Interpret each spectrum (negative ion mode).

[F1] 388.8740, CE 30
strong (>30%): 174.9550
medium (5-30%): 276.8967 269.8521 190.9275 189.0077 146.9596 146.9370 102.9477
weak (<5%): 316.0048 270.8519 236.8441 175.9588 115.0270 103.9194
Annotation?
Likely inorganic or metal-containing ion. (p = 0.80). Retention time: 5.0 min.

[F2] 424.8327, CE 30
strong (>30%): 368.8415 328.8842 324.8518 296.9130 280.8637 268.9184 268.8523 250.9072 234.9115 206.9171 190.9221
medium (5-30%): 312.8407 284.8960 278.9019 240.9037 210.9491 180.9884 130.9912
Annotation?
Likely inorganic or metal-containing ion. (p = 0.80). Retention time: 5.1 min.

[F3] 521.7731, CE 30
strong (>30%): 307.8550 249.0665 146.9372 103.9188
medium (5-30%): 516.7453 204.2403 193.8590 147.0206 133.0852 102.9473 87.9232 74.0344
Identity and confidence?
Likely inorganic or metal-containing ion. (p = 0.80). Retention time: 5.0 min.

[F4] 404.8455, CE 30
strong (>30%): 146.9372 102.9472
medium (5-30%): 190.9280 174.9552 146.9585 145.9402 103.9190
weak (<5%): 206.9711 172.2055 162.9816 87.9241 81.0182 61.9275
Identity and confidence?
Likely inorganic or metal-containing ion. (p = 0.80). Retention time: 5.1 min.

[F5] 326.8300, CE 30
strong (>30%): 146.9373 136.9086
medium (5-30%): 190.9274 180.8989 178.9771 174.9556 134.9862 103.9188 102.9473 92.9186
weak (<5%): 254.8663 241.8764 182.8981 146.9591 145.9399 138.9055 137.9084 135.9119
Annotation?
Likely inorganic or metal-containing ion. (p = 0.80). Retention time: 5.0 min.

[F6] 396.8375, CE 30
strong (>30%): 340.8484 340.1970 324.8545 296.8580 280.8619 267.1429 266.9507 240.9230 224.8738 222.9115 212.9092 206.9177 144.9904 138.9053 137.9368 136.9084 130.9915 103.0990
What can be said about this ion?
Likely inorganic or metal-containing ion. (p = 0.65). Retention time: 5.0 min.

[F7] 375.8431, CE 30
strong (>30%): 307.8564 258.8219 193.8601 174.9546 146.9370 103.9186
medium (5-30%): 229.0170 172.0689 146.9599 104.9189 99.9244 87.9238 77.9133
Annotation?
Likely inorganic or metal-containing ion. (p = 0.80). Retention time: 4.7 min.

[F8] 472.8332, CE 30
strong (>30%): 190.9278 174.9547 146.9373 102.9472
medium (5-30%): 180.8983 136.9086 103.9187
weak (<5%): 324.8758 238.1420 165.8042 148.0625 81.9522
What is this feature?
Likely inorganic or metal-containing ion. (p = 0.80). Retention time: 5.0 min.

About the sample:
Species named by the depositors: Reticulitermes speratus
Acquired on: Q Exactive
Sample metadata: tissue: Primary king midgut content; isolate: PKMC_MT552; organism: Reticulitermes speratus; sex: male
